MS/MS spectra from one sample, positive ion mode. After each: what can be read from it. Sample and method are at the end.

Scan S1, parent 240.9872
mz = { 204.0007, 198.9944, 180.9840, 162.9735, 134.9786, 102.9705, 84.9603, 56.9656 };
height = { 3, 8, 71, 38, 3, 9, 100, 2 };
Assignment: Reads as inorganic or metal-containing ion. RT 2.0 min.

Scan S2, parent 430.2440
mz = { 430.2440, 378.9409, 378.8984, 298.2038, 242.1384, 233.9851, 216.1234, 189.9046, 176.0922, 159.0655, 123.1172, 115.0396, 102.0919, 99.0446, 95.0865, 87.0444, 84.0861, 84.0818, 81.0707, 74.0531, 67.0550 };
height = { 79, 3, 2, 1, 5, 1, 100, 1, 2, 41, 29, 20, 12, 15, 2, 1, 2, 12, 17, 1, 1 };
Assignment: [M+H]+ of C21H35NO8, probably COC(=O)CCC(=O)OCCN1C(C)(C)CC(OC(=O)CCC(=O)OC)CC1(C)C. Likely class: Carboxylic acids and derivatives. RT 1.7 min.
Structure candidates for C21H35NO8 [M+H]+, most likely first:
  COC(=O)CCC(=O)OCCN1C(C)(C)CC(OC(=O)CCC(=O)OC)CC1(C)C 77%
  not listed 23%
Annotated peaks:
  81.0707 = C6H9+
  84.0818 = C5H10N+ tetrahydropyridinium (piperidine type)
  99.0446 = C5H7O2+
  102.0919 = C5H12NO+
  115.0396 = C5H7O3+
  123.1172 = C9H15+
  159.0655 = C7H11O4+
  216.1234 = C10H18NO4+
  242.1384 = C12H20NO4+
  430.2440 = C21H36NO8+ (precursor)

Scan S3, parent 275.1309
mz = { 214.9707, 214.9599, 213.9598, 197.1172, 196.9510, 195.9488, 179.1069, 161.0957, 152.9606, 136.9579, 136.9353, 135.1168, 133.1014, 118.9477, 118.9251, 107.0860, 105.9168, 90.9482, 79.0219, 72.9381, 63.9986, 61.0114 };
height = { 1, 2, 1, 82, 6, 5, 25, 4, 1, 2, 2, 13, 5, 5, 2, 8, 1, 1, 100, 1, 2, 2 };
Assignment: Ranked ion formulas (unconfirmed): C13H23O4S+ (69% of fragment height). The first would be C13H22O4S as [M+H]+. Assuming C13H23O4S+: peaks explained: 197.1172 C11H17O3+, 179.1069 C11H15O2+, 161.0957 C11H13O+, 135.1168 C10H15+, 133.1014 C10H13+, 107.0860 C8H11+, 79.0219 C2H7OS+. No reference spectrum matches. RT 1.7 min.

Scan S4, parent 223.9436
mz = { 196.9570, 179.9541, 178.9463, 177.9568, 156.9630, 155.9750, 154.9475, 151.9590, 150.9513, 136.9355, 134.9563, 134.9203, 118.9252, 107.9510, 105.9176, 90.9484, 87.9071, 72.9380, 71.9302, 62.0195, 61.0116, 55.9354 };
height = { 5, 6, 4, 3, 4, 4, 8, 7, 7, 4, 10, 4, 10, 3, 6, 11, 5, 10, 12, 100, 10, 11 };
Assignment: Reads as inorganic or metal-containing ion. RT 1.4 min.

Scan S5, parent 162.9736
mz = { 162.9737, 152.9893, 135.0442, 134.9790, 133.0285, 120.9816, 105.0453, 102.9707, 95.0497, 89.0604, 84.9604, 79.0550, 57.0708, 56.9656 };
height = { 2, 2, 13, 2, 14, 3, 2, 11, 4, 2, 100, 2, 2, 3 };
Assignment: Likely calcium adduct ion: CaC3H7O3S+. RT 1.9 min.

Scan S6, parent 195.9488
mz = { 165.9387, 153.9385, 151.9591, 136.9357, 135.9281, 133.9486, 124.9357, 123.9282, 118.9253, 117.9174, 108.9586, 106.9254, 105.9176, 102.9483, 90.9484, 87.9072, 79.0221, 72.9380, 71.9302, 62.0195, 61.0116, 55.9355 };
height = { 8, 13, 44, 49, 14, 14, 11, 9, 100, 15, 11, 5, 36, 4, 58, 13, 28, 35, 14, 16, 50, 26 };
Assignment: Reads as inorganic or metal-containing ion. RT 1.2 min.

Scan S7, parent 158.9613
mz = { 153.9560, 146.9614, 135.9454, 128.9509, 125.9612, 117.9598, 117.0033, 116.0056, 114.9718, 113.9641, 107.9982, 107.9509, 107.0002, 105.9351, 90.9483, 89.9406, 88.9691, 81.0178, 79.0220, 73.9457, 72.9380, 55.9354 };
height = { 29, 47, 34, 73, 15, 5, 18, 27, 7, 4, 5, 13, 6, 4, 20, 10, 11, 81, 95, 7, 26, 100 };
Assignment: Reads as inorganic or metal-containing ion. RT 1.6 min.

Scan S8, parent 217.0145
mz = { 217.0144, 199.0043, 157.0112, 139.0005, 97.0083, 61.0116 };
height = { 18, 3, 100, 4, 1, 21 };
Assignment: Ion formula probably C6H10NaO5S+. This spectrum alone may not be enough to confirm it. RT 1.1 min.
Annotated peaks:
  61.0116 = C2H5S+
  139.0005 = C4H4NaO4+ (loss of C2H6OS)
  157.0112 = C4H6NaO5+ (loss of C2H4S)
  217.0144 = C6H10NaO5S+ (precursor)

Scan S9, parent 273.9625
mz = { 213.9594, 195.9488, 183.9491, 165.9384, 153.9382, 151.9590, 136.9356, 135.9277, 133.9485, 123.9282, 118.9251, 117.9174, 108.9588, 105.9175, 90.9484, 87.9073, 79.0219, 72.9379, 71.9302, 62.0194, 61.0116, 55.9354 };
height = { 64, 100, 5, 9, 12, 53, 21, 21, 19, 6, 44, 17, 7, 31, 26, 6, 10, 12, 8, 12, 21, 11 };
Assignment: Reads as inorganic or metal-containing ion. RT 1.9 min.

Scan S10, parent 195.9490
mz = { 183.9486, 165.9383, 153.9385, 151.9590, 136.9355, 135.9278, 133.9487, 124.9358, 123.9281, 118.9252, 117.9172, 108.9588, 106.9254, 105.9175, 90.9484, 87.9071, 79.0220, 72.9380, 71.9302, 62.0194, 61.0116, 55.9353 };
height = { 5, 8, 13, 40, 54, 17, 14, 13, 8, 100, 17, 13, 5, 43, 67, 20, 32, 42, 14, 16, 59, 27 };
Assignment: Reads as inorganic or metal-containing ion. RT 1.6 min.

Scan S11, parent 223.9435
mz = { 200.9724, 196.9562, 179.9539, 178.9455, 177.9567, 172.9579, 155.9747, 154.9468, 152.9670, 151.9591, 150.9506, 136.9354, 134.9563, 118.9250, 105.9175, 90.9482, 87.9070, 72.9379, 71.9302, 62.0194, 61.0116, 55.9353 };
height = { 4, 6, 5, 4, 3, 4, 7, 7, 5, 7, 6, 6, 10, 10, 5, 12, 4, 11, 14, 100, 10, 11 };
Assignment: Reads as inorganic or metal-containing ion. RT 2.0 min.

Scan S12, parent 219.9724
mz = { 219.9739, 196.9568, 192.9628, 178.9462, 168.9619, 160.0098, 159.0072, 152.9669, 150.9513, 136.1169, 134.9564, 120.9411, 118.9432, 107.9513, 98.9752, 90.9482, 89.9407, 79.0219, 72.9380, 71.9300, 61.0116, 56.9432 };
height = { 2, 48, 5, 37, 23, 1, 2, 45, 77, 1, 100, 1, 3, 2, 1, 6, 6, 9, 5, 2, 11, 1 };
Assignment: Reads as inorganic or metal-containing ion. RT 1.6 min.

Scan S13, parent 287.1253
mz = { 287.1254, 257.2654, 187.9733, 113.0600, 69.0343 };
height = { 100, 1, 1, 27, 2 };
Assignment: Ion formula probably C15H20NaO4+. RT 2.2 min.
Structure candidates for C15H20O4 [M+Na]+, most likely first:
  2-[2-(4-methylphenoxy)ethoxy]ethyl 2-methylprop-2-enoate, C=C(C)C(=O)OCCOCCOc1ccc(C)cc1 12%
  CCOC(=O)CC1CC(C)OC(c2ccccc2)O1 4%
  not listed 84%
Annotated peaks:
  69.0343 = C4H5O+
  113.0600 = C6H9O2+
  287.1254 = C15H20NaO4+ (precursor)

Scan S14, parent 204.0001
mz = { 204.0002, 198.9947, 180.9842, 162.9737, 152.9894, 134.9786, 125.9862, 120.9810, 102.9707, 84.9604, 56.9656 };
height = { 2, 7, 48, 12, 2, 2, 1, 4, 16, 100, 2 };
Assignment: Reads as inorganic or metal-containing ion. RT 2.2 min.

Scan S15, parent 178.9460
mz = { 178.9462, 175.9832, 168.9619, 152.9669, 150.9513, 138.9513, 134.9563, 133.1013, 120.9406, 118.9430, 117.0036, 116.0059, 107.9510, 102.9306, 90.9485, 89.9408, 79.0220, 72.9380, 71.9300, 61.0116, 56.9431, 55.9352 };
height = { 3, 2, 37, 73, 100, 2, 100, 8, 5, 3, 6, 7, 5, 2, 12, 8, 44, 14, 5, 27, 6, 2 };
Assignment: Reads as inorganic or metal-containing ion. RT 1.4 min.

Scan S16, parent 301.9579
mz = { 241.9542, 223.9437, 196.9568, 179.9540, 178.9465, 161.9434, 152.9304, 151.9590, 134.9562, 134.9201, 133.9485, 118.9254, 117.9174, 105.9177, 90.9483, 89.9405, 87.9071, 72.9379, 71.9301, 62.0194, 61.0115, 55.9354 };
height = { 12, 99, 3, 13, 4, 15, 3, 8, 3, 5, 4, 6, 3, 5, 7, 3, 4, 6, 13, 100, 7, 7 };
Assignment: Reads as inorganic or metal-containing ion. RT 1.1 min.

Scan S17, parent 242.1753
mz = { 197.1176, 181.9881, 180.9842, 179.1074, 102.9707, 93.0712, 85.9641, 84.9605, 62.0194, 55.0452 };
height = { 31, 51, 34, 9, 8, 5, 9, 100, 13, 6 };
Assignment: Reads as inorganic or metal-containing ion. RT 1.7 min.

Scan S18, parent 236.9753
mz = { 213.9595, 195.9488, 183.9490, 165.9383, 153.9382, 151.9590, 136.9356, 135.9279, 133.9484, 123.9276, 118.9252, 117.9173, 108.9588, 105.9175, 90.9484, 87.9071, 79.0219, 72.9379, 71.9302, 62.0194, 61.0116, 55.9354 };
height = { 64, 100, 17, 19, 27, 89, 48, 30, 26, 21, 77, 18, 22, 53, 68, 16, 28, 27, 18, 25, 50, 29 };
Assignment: Reads as inorganic or metal-containing ion. RT 2.0 min.

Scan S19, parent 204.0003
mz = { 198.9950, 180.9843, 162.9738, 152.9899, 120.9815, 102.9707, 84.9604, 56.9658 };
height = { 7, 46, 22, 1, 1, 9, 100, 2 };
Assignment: Reads as inorganic or metal-containing ion. RT 1.4 min.

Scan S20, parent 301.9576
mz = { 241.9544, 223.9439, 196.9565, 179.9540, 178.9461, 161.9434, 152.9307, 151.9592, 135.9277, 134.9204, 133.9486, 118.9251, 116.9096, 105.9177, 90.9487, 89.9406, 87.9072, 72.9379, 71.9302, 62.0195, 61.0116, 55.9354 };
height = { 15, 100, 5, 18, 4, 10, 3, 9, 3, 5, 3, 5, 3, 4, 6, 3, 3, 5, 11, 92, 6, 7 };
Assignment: Reads as inorganic or metal-containing ion. RT 1.8 min.

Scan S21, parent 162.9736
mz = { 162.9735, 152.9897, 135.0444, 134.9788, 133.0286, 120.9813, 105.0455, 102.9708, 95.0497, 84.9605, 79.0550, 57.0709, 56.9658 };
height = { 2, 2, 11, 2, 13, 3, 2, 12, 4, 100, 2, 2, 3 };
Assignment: Likely calcium adduct ion: CaC3H7O3S+. RT 1.1 min.

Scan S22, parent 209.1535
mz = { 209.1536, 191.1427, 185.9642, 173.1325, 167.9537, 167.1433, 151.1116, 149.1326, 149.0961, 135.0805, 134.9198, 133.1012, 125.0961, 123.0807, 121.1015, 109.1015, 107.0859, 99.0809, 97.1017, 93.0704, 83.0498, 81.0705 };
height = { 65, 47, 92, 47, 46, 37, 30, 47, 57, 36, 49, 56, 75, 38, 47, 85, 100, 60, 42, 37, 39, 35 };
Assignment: Ion C13H21O2+, likely [M+H]+ of C13H20O2; structure open. RT 1.6 min.
Structure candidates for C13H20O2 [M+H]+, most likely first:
  CC(=O)C=CC12OC1(C)CCCC2(C)C 41%
  not listed 59%
Annotated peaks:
  81.0705 = C6H9+
  83.0498 = C5H7O+
  93.0704 = C7H9+
  97.1017 = C7H13+
  99.0809 = C6H11O+
  107.0859 = C8H11+
  109.1015 = C8H13+
  121.1015 = C9H13+ (loss of C4H8O2)
  123.0807 = C8H11O+ (loss of C5H10O)
  125.0961 = C8H13O+ (loss of C5H8O)
  133.1012 = C10H13+ (loss of C3H8O2)
  135.0805 = C9H11O+ (loss of C4H10O)
  149.0961 = C10H13O+ (loss of C3H8O)
  149.1326 = C11H17+ (loss of C2H4O2)
  151.1116 = C10H15O+ (loss of C3H6O)
  167.1433 = C11H19O+ (loss of C2H2O)
  173.1325 = C13H17+ (loss of 2 H2O)
  191.1427 = C13H19O+ (loss of H2O)
  209.1536 = C13H21O2+ (precursor)

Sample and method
Organism: Garcinia hanburyi
Instrument: Q Exactive
Study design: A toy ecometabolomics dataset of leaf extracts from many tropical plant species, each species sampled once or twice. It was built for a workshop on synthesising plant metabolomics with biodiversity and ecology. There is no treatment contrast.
Extract: ethyl acetate (100%)
Material: leaves
Method: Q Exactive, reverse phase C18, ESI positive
Project: sdiv ecometabolomics toydataset
Repository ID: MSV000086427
